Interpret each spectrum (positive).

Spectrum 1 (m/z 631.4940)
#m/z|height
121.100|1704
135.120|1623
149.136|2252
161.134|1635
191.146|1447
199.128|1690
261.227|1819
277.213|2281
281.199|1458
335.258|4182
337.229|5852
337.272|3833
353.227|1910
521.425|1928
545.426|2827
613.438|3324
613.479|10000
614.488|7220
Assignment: Best ion formula, uncertain: C39H67O6+. The call may need more than this one scan. It comes off at 6.7 min.

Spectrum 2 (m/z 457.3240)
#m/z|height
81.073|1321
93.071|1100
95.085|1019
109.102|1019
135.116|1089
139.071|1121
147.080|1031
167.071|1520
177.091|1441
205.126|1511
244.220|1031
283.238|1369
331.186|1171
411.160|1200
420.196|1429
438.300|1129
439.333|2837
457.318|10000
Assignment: Small ions: 135.116 C10H15+, 109.102 C8H13+. It comes off at 6.7 min.

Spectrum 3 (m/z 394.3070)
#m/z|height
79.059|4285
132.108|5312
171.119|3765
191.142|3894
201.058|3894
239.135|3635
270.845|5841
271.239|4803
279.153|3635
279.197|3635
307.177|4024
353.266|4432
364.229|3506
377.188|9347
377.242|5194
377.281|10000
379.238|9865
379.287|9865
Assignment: Best ion formula, uncertain: C22H40N3O3+. It comes off at 6.9 min.

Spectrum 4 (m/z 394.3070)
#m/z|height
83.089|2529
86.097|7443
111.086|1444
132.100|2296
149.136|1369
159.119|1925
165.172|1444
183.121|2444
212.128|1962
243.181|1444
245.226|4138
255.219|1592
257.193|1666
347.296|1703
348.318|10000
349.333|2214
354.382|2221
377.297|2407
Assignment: Best ion formula, uncertain: C22H40N3O3+. A better scan would help confirm this. It comes off at 6.9 min.

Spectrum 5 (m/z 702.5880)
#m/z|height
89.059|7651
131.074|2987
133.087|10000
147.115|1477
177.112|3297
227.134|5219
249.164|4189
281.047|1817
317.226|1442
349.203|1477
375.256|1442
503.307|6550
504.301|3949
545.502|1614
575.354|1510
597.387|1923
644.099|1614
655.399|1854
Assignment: Small ions: 133.087 C6H13O3+, 89.059 C4H9O2+. Commonly read as 133.087 (polyethylene glycol unit), 89.059 (polyethylene glycol unit), though other structures fit. It comes off at 6.8 min.

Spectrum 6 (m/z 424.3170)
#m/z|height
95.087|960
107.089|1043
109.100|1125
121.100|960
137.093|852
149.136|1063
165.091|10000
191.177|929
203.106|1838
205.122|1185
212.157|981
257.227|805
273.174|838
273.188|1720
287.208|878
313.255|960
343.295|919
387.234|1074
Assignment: Ranked ion formulas (unconfirmed): C23H42N3O4+, score 0.52. The first would be C23H41N3O4 as [M+H]+. Under C23H42N3O4+: fragments: 343.295 C19H39N2O3+, 257.227 C19H29+, 205.122 C13H17O2+, 203.106 C13H15O2+, 165.091 C10H13O2+, 137.093 C4H13N2O3+. It comes off at 6.9 min.

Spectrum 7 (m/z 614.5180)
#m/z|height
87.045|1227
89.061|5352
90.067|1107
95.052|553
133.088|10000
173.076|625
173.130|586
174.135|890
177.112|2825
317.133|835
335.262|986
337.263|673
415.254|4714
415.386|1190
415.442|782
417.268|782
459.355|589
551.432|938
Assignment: Small ions: 174.135 C6H16N5O+, 89.061 C4H9O2+, 87.045 C4H7O2+. Commonly read as 89.061 (polyethylene glycol unit), though other structures fit. It comes off at 6.8 min.

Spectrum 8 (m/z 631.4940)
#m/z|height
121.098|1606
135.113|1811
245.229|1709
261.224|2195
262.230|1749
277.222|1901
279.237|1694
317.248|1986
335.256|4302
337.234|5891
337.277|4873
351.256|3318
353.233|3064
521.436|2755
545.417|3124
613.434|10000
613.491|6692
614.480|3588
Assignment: Small ions: 135.113 C5H15N2O2+, 121.098 C4H13N2O2+. It comes off at 6.7 min.

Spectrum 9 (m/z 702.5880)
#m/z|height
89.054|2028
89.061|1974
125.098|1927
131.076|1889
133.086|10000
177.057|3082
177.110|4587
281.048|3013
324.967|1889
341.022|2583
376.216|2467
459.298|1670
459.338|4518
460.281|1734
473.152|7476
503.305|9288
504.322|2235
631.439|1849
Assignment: Small ions: 133.086 C6H13O3+. Commonly read as 133.086 (polyethylene glycol unit), though other structures fit. It comes off at 6.8 min.

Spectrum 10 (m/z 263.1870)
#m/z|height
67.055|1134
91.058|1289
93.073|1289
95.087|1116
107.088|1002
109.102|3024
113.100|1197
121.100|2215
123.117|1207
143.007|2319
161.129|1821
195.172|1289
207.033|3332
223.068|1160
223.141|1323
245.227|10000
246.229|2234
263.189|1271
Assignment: Best ion formula, uncertain: C13H27O5+. A better scan would help confirm this. It comes off at 6.7 min.

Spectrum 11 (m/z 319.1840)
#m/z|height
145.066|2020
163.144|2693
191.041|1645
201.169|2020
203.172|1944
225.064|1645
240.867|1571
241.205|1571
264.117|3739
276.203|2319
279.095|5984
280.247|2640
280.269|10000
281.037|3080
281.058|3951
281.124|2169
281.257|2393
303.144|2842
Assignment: Small ions: 163.144 C7H19N2O2+. It comes off at 6.8 min.

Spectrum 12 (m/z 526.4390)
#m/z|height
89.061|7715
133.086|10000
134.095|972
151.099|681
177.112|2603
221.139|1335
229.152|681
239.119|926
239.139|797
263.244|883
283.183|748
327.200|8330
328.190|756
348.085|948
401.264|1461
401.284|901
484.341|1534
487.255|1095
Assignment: Small ions: 133.086 C6H13O3+, 89.061 C4H9O2+. Commonly read as 133.086 (polyethylene glycol unit), 89.061 (polyethylene glycol unit), though other structures fit. It comes off at 6.8 min.

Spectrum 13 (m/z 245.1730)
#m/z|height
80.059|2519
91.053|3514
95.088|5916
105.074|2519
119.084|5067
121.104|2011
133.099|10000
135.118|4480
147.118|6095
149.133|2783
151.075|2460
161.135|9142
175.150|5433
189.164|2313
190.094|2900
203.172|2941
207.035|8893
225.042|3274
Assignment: Unassigned. It comes off at 6.7 min.

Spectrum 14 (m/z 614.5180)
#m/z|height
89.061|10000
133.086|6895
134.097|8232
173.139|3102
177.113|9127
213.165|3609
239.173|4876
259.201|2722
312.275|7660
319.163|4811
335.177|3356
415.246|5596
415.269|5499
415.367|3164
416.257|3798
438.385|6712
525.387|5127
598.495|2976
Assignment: Small ions: 173.139 C7H17N4O+, 134.097 C9H12N+. It comes off at 6.8 min.

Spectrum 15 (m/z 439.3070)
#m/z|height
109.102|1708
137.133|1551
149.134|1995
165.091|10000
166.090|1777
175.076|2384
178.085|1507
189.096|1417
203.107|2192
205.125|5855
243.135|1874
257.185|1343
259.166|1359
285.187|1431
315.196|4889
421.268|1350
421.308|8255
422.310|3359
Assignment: Small ions: 137.133 C10H17+, 109.102 C8H13+. It comes off at 6.7 min.

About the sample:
Organism: Lecanicillium psalliotae
MS platform: Xevo TQ MS
Run details: strain: H35; medium: oats
Project: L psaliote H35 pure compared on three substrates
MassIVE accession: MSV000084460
